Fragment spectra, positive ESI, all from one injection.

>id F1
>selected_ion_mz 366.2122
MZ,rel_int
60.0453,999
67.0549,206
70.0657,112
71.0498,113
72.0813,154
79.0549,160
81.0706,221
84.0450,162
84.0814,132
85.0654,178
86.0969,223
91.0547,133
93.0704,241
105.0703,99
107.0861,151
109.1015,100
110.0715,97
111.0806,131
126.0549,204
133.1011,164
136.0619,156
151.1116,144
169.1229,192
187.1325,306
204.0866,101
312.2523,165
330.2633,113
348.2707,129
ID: Best ion formula, uncertain: C16H32NO8+. CE 27.5.
Ranked candidates for C16H28O8 [M+NH4]+: Foeniculoside V, CC12CCC(O)(CC1OC1OC(CO)C(O)C(O)C1O)C(C)(C)O2 (5%); 1,8-Epoxy-p-menthane-2,7-diol 2-O-b-glucoside, CC1(C)OC2(CO)CCC1CC2OC1OC(CO)C(O)C(O)C1O (5%); CC(C)C12CC1C(C)(OOC1OC(CO)C(O)C(O)C1O)CC2O (4%); Foeniculoside IX, CC1(C)OC2(C)CC(O)C1CC2OC1OC(CO)C(O)C(O)C1O (4%); none of these (82%)

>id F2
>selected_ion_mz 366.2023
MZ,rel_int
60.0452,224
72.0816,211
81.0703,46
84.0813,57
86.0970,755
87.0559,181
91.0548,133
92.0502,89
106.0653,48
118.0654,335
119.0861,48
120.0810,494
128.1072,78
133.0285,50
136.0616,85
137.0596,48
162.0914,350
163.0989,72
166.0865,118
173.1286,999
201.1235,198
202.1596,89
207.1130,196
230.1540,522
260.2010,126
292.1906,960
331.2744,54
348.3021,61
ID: Best ion formula, uncertain: C18H28N3O5+. This spectrum alone may not be enough to confirm it. CE 27.5.
Ranked candidates for C18H27N3O5 [M+H]+: Phe-Ile-Ser, CCC(C)C(NC(=O)C(N)Cc1ccccc1)C(=O)NC(CO)C(=O)O (9%); Phe-Leu-Ser, CC(C)CC(NC(=O)C(N)Cc1ccccc1)C(=O)NC(CO)C(=O)O (9%); none of these (82%)

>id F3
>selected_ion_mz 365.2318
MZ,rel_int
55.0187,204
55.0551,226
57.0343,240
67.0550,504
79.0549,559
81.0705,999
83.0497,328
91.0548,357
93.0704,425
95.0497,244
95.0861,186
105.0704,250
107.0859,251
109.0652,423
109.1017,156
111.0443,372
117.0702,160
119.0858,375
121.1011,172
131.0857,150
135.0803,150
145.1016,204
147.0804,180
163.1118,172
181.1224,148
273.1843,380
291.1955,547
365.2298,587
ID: Fragments with one fitting formula: 119.0858 C9H11+, 111.0443 C6H7O2+, 109.0652 C7H9O+, 107.0859 C8H11+, 105.0704 C8H9+, 93.0704 C7H9+, 91.0548 C7H7+, 83.0497 C5H7O+. Formula: undetermined. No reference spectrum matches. CE 27.5.

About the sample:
Source given for the study: Albizia julibrissin
Mass spectrometer: Q Exactive
Data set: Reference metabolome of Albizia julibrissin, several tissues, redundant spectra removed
